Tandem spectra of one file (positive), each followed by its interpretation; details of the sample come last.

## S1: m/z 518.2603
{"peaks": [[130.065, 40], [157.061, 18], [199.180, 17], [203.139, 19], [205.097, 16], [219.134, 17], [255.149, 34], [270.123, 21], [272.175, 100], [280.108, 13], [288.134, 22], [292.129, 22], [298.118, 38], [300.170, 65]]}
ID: Tentative composition C25H36N5O7+. Eluted at 205 s.
Peaks:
130.065 C9H8N+
157.061 C6H9N2O3+
199.180 C11H23N2O+
203.139 C9H19N2O3+
205.097 C11H13N2O2+
219.134 C9H19N2O4+
255.149 C16H19N2O+
270.123 C15H16N3O2+
272.175 C16H22N3O+
280.108 C16H14N3O2+
288.134 C15H18N3O3+
292.129 C14H18N3O4+
298.118 C16H16N3O3+
300.170 C17H22N3O2+

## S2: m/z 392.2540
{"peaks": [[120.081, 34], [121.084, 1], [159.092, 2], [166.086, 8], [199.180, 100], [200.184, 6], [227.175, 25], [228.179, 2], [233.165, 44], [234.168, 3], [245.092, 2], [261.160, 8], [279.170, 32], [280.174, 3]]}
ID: Tentatively Leu-Ile-Phe, CCC(C)C(NC(=O)C(N)CC(C)C)C(=O)NC(Cc1ccccc1)C(=O)O or a related isomer (C21H33N3O4, [M+H]+). Class: Polypeptides. Eluted at 202 s.
Peaks:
120.081 C8H10N+
166.086 C9H12NO2+
199.180 C11H23N2O+
227.175 C12H23N2O2+
233.165 C14H21N2O+
261.160 C15H21N2O2+
279.170 C15H23N2O3+

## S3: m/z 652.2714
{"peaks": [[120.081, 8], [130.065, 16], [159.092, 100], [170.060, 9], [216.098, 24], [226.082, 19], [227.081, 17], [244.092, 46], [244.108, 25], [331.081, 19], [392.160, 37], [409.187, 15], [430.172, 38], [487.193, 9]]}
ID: Tentative composition C31H38N7O9+. Eluted at 204 s.
Peaks:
120.081 C8H10N+
130.065 C9H8N+
159.092 C10H11N2+
170.060 C11H8NO+
216.098 C8H14N3O4+
226.082 C9H12N3O4+
227.081 C13H11N2O2+
244.092 C9H14N3O5+
244.108 C13H14N3O2+
392.160 C22H22N3O4+
430.172 C20H24N5O6+
487.193 C22H27N6O7+

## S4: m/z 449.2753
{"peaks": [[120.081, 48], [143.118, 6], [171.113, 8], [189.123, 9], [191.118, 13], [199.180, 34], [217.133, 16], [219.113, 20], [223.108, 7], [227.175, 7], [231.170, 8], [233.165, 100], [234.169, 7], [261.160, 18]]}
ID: Ion C23H37N4O5+, likely [M+H]+ of C23H36N4O5; structure open. Class: Polypeptides. Eluted at 207 s.
Peaks:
120.081 C8H10N+
143.118 C7H15N2O+
171.113 C8H15N2O2+
189.123 C8H17N2O3+
191.118 C11H15N2O+
199.180 C11H23N2O+
217.133 C13H17N2O+
219.113 C12H15N2O2+
223.108 C11H15N2O3+
227.175 C12H23N2O2+
231.170 C11H23N2O3+
233.165 C14H21N2O+
261.160 C15H21N2O2+

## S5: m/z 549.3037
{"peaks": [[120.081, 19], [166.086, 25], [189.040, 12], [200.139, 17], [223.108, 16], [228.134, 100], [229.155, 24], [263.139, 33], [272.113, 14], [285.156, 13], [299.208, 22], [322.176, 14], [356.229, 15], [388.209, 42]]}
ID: Tentative composition C26H41N6O7+. Eluted at 196 s.
Peaks:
120.081 C8H10N+
166.086 C9H12NO2+
200.139 C9H18N3O2+
223.108 C11H15N2O3+
228.134 C10H18N3O3+
229.155 C11H21N2O3+
263.139 C14H19N2O3+
285.156 C12H21N4O4+
299.208 C14H27N4O3+
322.176 C16H24N3O4+
356.229 C16H30N5O4+
388.209 C17H30N3O7+

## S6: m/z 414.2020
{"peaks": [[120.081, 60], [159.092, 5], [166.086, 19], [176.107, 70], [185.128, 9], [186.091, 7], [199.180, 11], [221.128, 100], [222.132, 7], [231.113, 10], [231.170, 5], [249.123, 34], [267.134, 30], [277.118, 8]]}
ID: [M+H]+ of C22H27N3O5; probably Phe-Thr-Phe, CC(O)C(NC(=O)C(N)Cc1ccccc1)C(=O)NC(Cc1ccccc1)C(=O)O or a near isomer. Class: Polypeptides. Eluted at 190 s.
Possible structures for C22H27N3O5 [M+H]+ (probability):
Phe-Thr-Phe, CC(O)C(NC(=O)C(N)Cc1ccccc1)C(=O)NC(Cc1ccccc1)C(=O)O 0.73
none of these 0.27
Peaks:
120.081 C8H10N+
159.092 C10H11N2+
166.086 C9H12NO2+
176.107 C11H14NO+
185.128 C9H17N2O2+
186.091 C12H12NO+
221.128 C12H17N2O2+
231.113 C13H15N2O2+
249.123 C13H17N2O3+
267.134 C13H19N2O4+
277.118 C14H17N2O4+

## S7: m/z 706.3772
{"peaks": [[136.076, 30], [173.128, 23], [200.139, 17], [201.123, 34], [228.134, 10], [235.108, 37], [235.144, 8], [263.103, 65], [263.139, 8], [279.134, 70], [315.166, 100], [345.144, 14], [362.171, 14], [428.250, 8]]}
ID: Tentative composition C33H52N7O10+. Eluted at 194 s.
Peaks:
136.076 C8H10NO+
173.128 C8H17N2O2+
200.139 C9H18N3O2+
201.123 C9H17N2O3+
228.134 C10H18N3O3+
235.108 C12H15N2O3+
235.144 C13H19N2O2+
263.139 C14H19N2O3+

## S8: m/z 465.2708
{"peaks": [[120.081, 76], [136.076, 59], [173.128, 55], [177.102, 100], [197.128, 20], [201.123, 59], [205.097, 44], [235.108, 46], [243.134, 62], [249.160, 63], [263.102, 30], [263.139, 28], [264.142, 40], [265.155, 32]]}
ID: Ion C23H37N4O6+, likely [M+H]+ of C23H36N4O6; structure open. Eluted at 193 s.
Peaks:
120.081 C8H10N+
136.076 C8H10NO+
173.128 C8H17N2O2+
177.102 C10H13N2O+
197.128 C10H17N2O2+
201.123 C9H17N2O3+
205.097 C11H13N2O2+
235.108 C12H15N2O3+
243.134 C11H19N2O4+
249.160 C14H21N2O2+
263.102 C13H15N2O4+
263.139 C14H19N2O3+
265.155 C14H21N2O3+

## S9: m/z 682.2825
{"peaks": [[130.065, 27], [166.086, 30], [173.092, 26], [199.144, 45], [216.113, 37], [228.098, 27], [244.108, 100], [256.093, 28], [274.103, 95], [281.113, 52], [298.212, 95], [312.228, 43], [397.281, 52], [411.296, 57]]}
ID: Tentative composition C32H40N7O10+. Eluted at 193 s.
Peaks:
130.065 C9H8N+
166.086 C9H12NO2+
173.092 C7H13N2O3+
199.144 C10H19N2O2+
216.113 C12H14N3O+
228.098 C9H14N3O4+
244.108 C13H14N3O2+
256.093 C10H14N3O5+
298.212 C15H28N3O3+
312.228 C16H30N3O3+

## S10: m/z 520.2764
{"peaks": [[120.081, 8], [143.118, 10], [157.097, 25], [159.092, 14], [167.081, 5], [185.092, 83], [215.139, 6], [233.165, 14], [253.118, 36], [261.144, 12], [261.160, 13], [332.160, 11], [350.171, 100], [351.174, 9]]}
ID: Tentative composition C25H38N5O7+. Eluted at 193 s.
Peaks:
120.081 C8H10N+
143.118 C7H15N2O+
157.097 C7H13N2O2+
159.092 C10H11N2+
167.081 C8H11N2O2+
185.092 C8H13N2O3+
215.139 C10H19N2O3+
233.165 C14H21N2O+
253.118 C12H17N2O4+
261.144 C11H21N2O5+
261.160 C15H21N2O2+
332.160 C17H22N3O4+
350.171 C17H24N3O5+

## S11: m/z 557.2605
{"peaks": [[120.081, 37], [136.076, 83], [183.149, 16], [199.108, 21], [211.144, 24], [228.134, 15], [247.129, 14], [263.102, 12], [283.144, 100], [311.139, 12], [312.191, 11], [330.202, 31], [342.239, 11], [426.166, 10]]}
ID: Tentative composition C28H37N4O8+. Eluted at 209 s.
Peaks:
120.081 C8H10N+
136.076 C8H10NO+
183.149 C10H19N2O+
199.108 C9H15N2O3+
211.144 C11H19N2O2+
228.134 C10H18N3O3+
247.129 C10H19N2O5+
263.102 C13H15N2O4+
283.144 C17H19N2O2+
311.139 C18H19N2O3+
312.191 C15H26N3O4+
330.202 C15H28N3O5+
426.166 C22H24N3O6+

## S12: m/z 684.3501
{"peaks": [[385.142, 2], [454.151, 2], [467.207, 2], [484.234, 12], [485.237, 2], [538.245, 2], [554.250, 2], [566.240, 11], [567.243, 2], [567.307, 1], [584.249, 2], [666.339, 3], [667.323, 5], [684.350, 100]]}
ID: Precursor loses NH3 to 667.323, H2O to 666.339. Eluted at 208 s.

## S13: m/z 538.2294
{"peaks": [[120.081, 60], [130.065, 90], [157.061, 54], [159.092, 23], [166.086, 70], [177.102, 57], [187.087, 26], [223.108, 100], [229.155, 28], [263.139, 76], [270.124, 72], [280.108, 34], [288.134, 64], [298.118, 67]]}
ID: Ion C27H32N5O7+, likely [M+H]+ of C27H31N5O7; structure open. Eluted at 208 s.
Peaks:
120.081 C8H10N+
130.065 C9H8N+
157.061 C6H9N2O3+
159.092 C10H11N2+
166.086 C9H12NO2+
177.102 C10H13N2O+
187.087 C11H11N2O+
223.108 C11H15N2O3+
229.155 C11H21N2O3+
263.139 C14H19N2O3+
270.124 C15H16N3O2+
280.108 C16H14N3O2+
288.134 C15H18N3O3+
298.118 C16H16N3O3+

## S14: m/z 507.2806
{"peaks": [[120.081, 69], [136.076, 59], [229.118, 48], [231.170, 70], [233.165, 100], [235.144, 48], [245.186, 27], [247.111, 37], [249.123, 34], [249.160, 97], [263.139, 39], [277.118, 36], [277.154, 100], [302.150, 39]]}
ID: Ion C25H39N4O7+, likely [M+H]+ of C25H38N4O7; structure open. Eluted at 206 s.
Peaks:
120.081 C8H10N+
136.076 C8H10NO+
229.118 C10H17N2O4+
231.170 C11H23N2O3+
233.165 C14H21N2O+
235.144 C13H19N2O2+
245.186 C12H25N2O3+
247.111 C18H15O+
249.123 C13H17N2O3+
249.160 C14H21N2O2+
263.139 C14H19N2O3+
277.118 C14H17N2O4+
277.154 C15H21N2O3+
302.150 C16H20N3O3+

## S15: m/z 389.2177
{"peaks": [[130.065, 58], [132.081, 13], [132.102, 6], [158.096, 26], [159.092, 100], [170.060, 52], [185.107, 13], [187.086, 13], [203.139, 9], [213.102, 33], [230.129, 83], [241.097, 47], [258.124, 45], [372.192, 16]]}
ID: Tentatively CC(C)CC(NC(=O)C(C)NC(=O)C(N)Cc1c[nH]c2ccccc12)C(=O)O or a related isomer (C20H28N4O4, [M+H]+). Eluted at 200 s.
Possible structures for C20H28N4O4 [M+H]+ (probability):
CC(C)CC(NC(=O)C(C)NC(=O)C(N)Cc1c[nH]c2ccccc12)C(=O)O 0.15
CCC(C)C(NC(=O)C(C)NC(=O)C(N)Cc1c[nH]c2ccccc12)C(=O)O 0.08
none of these 0.77
Peaks:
130.065 C9H8N+
132.081 C9H10N+
132.102 C6H14NO2+
158.096 C11H12N+
159.092 C10H11N2+
170.060 C11H8NO+
185.107 C12H13N2+
187.086 C11H11N2O+
203.139 C9H19N2O3+
213.102 C13H13N2O+
230.129 C13H16N3O+
241.097 C14H13N2O2+
258.124 C14H16N3O2+
372.192 C20H26N3O4+

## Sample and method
Organism: Streptomyces sp.
Instrument: Q Exactive
Method: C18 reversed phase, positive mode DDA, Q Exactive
Medium: ISP-2 agar
Material: culture extract
Time: 14 days
Extract: methanol
Title: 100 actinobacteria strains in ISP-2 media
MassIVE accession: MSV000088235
